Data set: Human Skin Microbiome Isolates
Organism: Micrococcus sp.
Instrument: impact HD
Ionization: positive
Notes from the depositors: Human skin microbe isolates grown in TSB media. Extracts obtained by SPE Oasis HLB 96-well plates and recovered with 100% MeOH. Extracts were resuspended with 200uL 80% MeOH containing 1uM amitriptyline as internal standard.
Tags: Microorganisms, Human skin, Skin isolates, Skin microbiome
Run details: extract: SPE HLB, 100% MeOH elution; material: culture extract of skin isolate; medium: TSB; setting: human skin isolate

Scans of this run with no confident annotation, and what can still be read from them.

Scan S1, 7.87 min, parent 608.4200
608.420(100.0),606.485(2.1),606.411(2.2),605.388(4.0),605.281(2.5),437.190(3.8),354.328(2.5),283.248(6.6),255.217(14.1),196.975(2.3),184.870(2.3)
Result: Tentative composition C31H64NO6P2+. This scan alone may not settle the call.

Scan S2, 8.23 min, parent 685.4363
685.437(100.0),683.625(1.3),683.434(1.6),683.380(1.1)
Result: Ion formula C42H63NaO4P+; adduct and structure open. Another ion of the same compound would help confirm this.

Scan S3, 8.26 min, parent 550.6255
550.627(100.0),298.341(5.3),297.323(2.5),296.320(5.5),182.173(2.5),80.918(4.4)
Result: Reads as inorganic or metal-containing ion. This scan alone may not settle the call. (p = 0.70)
